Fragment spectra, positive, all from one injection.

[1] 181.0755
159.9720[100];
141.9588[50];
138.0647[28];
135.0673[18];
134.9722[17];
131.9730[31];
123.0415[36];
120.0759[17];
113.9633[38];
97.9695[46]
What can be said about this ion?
Reads as inorganic or metal-containing ion. This scan alone may not settle the call. (p = 0.57). Elutes at 1.3 min.

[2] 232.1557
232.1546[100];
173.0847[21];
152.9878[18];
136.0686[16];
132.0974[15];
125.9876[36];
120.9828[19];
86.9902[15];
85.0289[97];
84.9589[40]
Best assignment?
Best ion formula, uncertain: C11H22NO4+. Some main peaks are unassigned, so the spectrum may be mixed. Elutes at 1.3 min.

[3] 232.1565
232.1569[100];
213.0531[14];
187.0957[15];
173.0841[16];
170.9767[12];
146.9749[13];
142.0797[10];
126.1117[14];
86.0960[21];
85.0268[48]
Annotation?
Ion formula C11H22NO4+; adduct and structure open. This scan alone may not settle the call. Elutes at 1.3 min.

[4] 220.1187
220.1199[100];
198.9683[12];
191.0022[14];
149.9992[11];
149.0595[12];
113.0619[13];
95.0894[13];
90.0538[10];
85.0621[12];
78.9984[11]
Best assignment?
Ion formula C9H18NO5+; adduct and structure open. This scan alone may not settle the call. Elutes at 1.3 min.

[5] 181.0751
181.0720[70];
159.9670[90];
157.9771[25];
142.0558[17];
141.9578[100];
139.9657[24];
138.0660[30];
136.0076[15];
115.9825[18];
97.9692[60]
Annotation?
Reads as inorganic or metal-containing ion. This scan alone may not settle the call. (p = 0.74). Elutes at 1.3 min.

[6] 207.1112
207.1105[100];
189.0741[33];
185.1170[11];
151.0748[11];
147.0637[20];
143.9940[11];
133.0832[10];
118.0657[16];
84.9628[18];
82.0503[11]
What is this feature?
Best ion formula, uncertain: C9H16N2NaO2+. Another ion of the same compound would help confirm this. Elutes at 1.3 min.

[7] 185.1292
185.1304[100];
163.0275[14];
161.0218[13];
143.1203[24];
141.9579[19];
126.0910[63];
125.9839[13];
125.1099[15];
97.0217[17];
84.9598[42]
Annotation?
C9H17N2O2+; most likely C9H16N2O2 as [M+H]+. No structure assigned. Some main peaks are unassigned, so the spectrum may be mixed. Elutes at 1.3 min.

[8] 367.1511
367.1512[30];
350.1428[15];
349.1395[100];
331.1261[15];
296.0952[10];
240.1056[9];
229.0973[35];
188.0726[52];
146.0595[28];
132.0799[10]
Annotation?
Fragments: 349.1395 C17H21N2O6+, 229.0973 C13H13N2O2+, 146.0595 C9H8NO+. Best ion formula, uncertain: C17H23N2O7+. (p = 0.88). Elutes at 1.3 min.
Ranked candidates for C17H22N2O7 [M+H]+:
N-(1-Deoxy-1-fructosyl)tryptophan, O=C(O)C(Cc1c[nH]c2ccccc12)NCC1(O)OC(CO)C(O)C1O, p=0.11
1-beta-D-Glucopyranosyl-L-tryptophan, NC(Cc1cn(C2OC(CO)C(O)C(O)C2O)c2ccccc12)C(=O)O, p=0.07
none of these, p=0.82

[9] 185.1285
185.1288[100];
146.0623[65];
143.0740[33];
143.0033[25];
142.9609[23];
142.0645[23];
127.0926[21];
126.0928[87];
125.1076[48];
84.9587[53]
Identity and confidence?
Peaks explained: 126.0928 C7H12NO+, 125.1076 C7H13N2+. C9H17N2O2+; most likely C9H16N2O2 as [M+H]+. No structure assigned. Some main peaks are unassigned, so the spectrum may be mixed. Elutes at 1.4 min.

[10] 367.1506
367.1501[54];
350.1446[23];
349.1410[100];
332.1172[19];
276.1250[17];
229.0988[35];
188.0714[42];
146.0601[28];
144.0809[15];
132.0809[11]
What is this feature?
Main product ions: 349.1410 C17H21N2O6+, 229.0988 C13H13N2O2+, 188.0714 C11H10NO2+, 146.0601 C9H8NO+. [M+H]+ of C17H22N2O7; probably 1-beta-D-Glucopyranosyl-L-tryptophan, NC(Cc1cn(C2OC(CO)C(O)C(O)C2O)c2ccccc12)C(=O)O or a near isomer. (p = 0.82). Elutes at 1.4 min.
Ranked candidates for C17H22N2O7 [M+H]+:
Tryptophan 2-C-mannoside, NC(Cc1c(C2OC(CO)C(O)C(O)C2O)[nH]c2ccccc12)C(=O)O, p=0.30
1-beta-D-Glucopyranosyl-L-tryptophan, NC(Cc1cn(C2OC(CO)C(O)C(O)C2O)c2ccccc12)C(=O)O, p=0.22
O=C(O)C1Cc2c([nH]c3ccccc23)C(C(O)C(O)C(O)C(O)CO)N1, p=0.03
none of these, p=0.45

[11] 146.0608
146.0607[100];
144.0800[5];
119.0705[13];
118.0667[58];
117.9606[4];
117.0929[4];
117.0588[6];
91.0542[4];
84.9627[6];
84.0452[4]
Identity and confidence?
Ion formula C9H8NO+; adduct and structure open. This scan alone may not settle the call. Elutes at 1.4 min.

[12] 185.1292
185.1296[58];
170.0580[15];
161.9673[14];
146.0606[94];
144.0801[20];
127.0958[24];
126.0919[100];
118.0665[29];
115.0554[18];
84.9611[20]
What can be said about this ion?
Fragments: 126.0919 C7H12NO+, 118.0665 C8H8N+. Tentatively N-[3-(2-oxopyrrolidin-1-yl)propyl]acetamide, CC(=O)NCCCN1CCCC1=O (C9H16N2O2, [M+H]+). Some main peaks are unassigned, so the spectrum may be mixed. Elutes at 1.4 min.

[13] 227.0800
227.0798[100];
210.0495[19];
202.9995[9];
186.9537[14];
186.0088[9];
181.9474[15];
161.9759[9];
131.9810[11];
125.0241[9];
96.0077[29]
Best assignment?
Best ion formula, uncertain: C11H12N2NaO2+. Another ion of the same compound would help confirm this. Elutes at 1.4 min.

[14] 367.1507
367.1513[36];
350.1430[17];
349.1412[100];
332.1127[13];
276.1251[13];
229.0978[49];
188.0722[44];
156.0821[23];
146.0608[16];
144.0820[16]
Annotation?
Assigned ions: 349.1412 C17H21N2O6+, 229.0978 C13H13N2O2+, 188.0722 C11H10NO2+, 156.0821 C11H10N+, 146.0608 C9H8NO+, 144.0820 C10H10N+. [M+H]+ of C17H22N2O7; probably 1-beta-D-Glucopyranosyl-L-tryptophan, NC(Cc1cn(C2OC(CO)C(O)C(O)C2O)c2ccccc12)C(=O)O or a near isomer. (p = 0.82). Elutes at 1.4 min.
Ranked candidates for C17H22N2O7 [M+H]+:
Tryptophan 2-C-mannoside, NC(Cc1c(C2OC(CO)C(O)C(O)C2O)[nH]c2ccccc12)C(=O)O, p=0.30
1-beta-D-Glucopyranosyl-L-tryptophan, NC(Cc1cn(C2OC(CO)C(O)C(O)C2O)c2ccccc12)C(=O)O, p=0.22
O=C(O)C1Cc2c([nH]c3ccccc23)C(C(O)C(O)C(O)C(O)CO)N1, p=0.03
none of these, p=0.45

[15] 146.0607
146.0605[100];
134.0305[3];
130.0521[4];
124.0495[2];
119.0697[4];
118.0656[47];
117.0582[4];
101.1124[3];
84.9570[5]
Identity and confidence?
Ion formula C9H8NO+; adduct and structure open. This scan alone may not settle the call. (p = 0.97). Elutes at 1.4 min.

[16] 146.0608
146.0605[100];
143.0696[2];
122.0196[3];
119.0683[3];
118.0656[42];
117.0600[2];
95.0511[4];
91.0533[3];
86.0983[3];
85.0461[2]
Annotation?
Ion formula C9H8NO+; adduct and structure open. This scan alone may not settle the call. (p = 0.95). Elutes at 1.4 min.

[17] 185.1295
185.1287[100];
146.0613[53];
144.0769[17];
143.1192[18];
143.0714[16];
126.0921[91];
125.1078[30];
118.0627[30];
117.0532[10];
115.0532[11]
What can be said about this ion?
Main product ions: 126.0921 C7H12NO+, 125.1078 C7H13N2+. C9H17N2O2+; most likely C9H16N2O2 as [M+H]+. No structure assigned. Elutes at 1.4 min.

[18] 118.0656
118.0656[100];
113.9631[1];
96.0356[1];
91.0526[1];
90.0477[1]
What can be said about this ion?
Ion formula C8H8N+; adduct and structure open. This scan alone may not settle the call. Elutes at 1.5 min.

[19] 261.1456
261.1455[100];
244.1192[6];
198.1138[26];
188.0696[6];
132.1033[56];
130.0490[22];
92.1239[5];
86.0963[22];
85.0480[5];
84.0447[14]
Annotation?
Assigned ions: 198.1138 C10H16NO3+, 132.1033 C6H14NO2+, 86.0963 C5H12N+. [M+H]+ of C11H20N2O5; a weak lead is gamma-Glutamylleucine, CC(C)CC(NC(=O)CCC(N)C(=O)O)C(=O)O or something close to it. Class: Carboxylic acids and derivatives. (p = 0.58). Elutes at 1.5 min.
Ranked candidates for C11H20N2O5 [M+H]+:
gamma-Glutamylleucine, CC(C)CC(NC(=O)CCC(N)C(=O)O)C(=O)O, p=0.32
gamma-Glu-Ile, CCC(C)C(NC(=O)CCC(N)C(=O)O)C(=O)O, p=0.26
2-[[(4S)-4-amino-4-carboxybutanoyl]amino]hexanoic acid, CCCCC(NC(=O)CCC(N)C(=O)O)C(=O)O, p=0.04
none of these, p=0.38

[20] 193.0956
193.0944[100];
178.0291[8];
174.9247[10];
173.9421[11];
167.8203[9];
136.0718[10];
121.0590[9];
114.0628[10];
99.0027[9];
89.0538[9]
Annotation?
Best ion formula, uncertain: C8H14N2NaO2+. This scan alone may not settle the call. Elutes at 1.5 min.

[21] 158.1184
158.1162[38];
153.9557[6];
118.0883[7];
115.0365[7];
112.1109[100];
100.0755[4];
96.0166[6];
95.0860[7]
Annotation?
Ion formula C8H16NO2+; adduct and structure open. This scan alone may not settle the call. Elutes at 1.5 min.

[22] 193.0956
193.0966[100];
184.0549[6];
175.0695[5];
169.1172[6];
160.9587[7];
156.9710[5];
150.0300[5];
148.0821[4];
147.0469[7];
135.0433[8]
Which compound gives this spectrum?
Best ion formula, uncertain: C8H14N2NaO2+. This scan alone may not settle the call. Elutes at 1.5 min.

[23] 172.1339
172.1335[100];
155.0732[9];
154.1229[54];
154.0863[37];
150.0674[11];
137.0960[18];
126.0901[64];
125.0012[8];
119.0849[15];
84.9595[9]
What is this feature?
Main product ions: 154.1229 C9H16NO+, 137.0960 C9H13O+. C9H18NO2+; most likely C9H17NO2 as [M+H]+. No structure assigned. Elutes at 1.5 min.

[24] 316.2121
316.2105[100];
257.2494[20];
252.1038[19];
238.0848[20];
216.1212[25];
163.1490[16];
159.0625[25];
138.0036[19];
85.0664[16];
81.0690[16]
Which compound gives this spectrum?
Best ion formula, uncertain: C16H30NO5+. This scan alone may not settle the call. Some main peaks are unassigned, so the spectrum may be mixed. Elutes at 1.6 min.

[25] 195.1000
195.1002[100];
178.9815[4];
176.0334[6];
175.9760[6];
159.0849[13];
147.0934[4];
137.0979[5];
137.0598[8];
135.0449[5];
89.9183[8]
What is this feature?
Best ion formula, uncertain: C9H16NaO3+. This scan alone may not settle the call. Elutes at 1.6 min.

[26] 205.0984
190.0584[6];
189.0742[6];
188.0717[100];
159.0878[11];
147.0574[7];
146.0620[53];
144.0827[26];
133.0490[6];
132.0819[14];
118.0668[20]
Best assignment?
[M+H]+ of C11H12N2O2, probably Tryptophan, NC(Cc1c[nH]c2ccccc12)C(=O)O. Class: Indoles and derivatives. This scan alone may not settle the call. (p = 0.87). Elutes at 1.6 min.
Ranked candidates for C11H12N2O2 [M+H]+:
Tryptophan, NC(Cc1c[nH]c2ccccc12)C(=O)O, p=0.87
none of these, p=0.13

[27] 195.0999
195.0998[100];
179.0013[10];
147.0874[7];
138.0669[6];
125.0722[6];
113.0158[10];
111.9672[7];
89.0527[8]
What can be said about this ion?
Best ion formula, uncertain: C9H16NaO3+. This scan alone may not settle the call. Elutes at 1.6 min.

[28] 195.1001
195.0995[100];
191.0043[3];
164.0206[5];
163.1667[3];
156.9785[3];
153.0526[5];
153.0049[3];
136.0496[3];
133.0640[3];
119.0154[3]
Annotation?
Best ion formula, uncertain: C9H16NaO3+. This scan alone may not settle the call. Elutes at 1.6 min.

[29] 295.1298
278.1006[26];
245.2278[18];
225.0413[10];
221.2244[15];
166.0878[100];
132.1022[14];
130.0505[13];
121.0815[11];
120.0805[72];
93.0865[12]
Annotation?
Fragments: 166.0878 C9H12NO2+, 132.1022 C6H14NO2+, 130.0505 C5H8NO3+, 120.0805 C8H10N+. Tentatively Glutamylphenylalanine, NC(CCC(=O)NC(Cc1ccccc1)C(=O)O)C(=O)O (C14H18N2O5, [M+H]+). Class: Carboxylic acids and derivatives. (p = 0.58). Elutes at 1.6 min.
Ranked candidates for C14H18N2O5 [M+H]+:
Glutamylphenylalanine, NC(CCC(=O)NC(Cc1ccccc1)C(=O)O)C(=O)O, p=0.58
none of these, p=0.42

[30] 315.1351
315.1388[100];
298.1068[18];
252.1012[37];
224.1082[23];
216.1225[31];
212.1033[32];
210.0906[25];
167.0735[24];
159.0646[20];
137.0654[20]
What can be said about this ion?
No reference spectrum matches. No confident formula. Elutes at 1.6 min.

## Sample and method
Species: Homo sapiens
Instrument: maXis 4G
Preparation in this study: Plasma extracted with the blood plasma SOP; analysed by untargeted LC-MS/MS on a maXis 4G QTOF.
Material: blood plasma
Clinical group: healthy
Data set: Nobel twin study blood plasma
